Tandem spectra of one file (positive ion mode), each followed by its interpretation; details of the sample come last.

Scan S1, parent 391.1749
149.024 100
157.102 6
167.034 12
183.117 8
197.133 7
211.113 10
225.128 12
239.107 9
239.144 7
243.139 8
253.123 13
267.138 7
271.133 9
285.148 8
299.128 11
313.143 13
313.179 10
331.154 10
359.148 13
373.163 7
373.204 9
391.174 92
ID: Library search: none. No formula scored well. RT 8.5 min.

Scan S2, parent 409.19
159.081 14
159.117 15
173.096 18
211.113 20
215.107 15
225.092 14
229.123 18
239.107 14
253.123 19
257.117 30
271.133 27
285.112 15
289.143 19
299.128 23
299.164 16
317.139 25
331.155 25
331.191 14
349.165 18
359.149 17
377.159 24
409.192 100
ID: Reads as calcium adduct ion (CaC17H36NO5Cl+). Confidence 0.63. RT 8.7 min.

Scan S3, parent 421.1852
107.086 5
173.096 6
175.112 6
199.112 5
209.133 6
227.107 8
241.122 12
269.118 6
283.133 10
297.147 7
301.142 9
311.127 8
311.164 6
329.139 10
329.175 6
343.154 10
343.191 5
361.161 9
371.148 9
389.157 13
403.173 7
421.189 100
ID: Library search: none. No formula scored well. Fragments with one fitting formula: 107.086 C8H11+. RT 8.6 min.

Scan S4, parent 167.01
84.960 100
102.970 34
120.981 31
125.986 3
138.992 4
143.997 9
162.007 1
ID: Reads as calcium adduct ion (CaC3H8N2O2Na+). Confidence 0.86. RT 8.8 min.

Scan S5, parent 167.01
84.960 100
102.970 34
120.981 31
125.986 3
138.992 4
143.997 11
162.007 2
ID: Reads as calcium adduct ion (CaC3H8N2O2Na+). Confidence 0.86. RT 9.0 min.

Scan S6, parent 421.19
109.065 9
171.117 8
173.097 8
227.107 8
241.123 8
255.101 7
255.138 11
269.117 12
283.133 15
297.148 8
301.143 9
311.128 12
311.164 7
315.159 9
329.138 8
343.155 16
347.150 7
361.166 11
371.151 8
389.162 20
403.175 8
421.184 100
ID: Reads as calcium adduct ion (CaC18H36NO5Cl+). Confidence 0.60. RT 8.2 min.

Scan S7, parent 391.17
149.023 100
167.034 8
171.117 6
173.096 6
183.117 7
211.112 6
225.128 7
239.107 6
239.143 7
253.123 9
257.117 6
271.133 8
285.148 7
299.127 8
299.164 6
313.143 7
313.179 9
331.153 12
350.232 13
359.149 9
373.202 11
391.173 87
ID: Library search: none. No formula scored well. Fragments with one fitting formula: 171.117 C13H15+. RT 8.8 min.

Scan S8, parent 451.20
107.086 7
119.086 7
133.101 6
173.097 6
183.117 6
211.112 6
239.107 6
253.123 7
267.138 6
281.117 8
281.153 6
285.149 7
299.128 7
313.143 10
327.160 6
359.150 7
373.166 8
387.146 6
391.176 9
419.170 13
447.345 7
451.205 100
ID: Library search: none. No formula scored well. Fragments with one fitting formula: 133.101 C10H13+, 119.086 C9H11+, 107.086 C8H11+. RT 8.4 min.

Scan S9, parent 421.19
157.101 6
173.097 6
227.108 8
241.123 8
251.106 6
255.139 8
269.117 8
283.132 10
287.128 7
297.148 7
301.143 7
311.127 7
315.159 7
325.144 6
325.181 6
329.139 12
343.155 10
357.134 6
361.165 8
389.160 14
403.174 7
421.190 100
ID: Reads as calcium adduct ion (CaC18H36NO5Cl+). Confidence 0.60. RT 8.4 min.

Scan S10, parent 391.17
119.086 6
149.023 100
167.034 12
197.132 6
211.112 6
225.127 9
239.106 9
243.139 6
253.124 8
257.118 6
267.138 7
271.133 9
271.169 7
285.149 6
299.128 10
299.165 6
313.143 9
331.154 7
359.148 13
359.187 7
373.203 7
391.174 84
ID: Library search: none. No formula scored well. Fragments with one fitting formula: 119.086 C9H11+. RT 9.0 min.

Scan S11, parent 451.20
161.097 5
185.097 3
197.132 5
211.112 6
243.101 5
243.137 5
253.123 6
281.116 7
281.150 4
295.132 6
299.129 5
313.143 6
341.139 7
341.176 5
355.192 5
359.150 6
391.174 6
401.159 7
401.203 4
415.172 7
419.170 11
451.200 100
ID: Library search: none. No formula scored well. RT 8.9 min.

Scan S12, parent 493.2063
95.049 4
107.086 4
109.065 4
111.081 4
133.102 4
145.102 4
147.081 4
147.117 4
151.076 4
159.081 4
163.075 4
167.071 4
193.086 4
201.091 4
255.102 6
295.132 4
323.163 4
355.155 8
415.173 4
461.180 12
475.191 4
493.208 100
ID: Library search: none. No formula scored well. Fragments with one fitting formula: 145.102 C11H13+, 107.086 C8H11+, 95.049 C6H7O+. RT 8.3 min.

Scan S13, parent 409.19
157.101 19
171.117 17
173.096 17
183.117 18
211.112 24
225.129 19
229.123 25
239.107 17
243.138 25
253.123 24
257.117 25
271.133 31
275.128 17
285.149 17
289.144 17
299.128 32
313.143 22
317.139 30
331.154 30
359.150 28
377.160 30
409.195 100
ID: Reads as calcium adduct ion (CaC17H36NO5Cl+). Confidence 0.69. RT 8.3 min.

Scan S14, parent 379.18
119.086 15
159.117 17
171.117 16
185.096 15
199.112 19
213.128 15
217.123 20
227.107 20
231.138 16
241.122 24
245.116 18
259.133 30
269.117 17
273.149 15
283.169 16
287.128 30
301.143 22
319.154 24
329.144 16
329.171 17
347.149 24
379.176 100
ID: Reads as calcium adduct ion (CaC16H34NO4Cl+). Confidence 0.56. RT 8.8 min.

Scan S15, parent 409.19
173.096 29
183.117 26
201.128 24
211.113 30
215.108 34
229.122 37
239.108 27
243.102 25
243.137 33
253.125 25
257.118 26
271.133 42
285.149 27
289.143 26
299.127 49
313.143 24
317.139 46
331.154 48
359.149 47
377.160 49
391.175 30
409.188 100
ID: Reads as calcium adduct ion (CaC17H36NO5Cl+). Confidence 0.80. RT 8.0 min.

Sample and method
Source given for the study: environmental samples
Acquired on: Q Exactive
Preparation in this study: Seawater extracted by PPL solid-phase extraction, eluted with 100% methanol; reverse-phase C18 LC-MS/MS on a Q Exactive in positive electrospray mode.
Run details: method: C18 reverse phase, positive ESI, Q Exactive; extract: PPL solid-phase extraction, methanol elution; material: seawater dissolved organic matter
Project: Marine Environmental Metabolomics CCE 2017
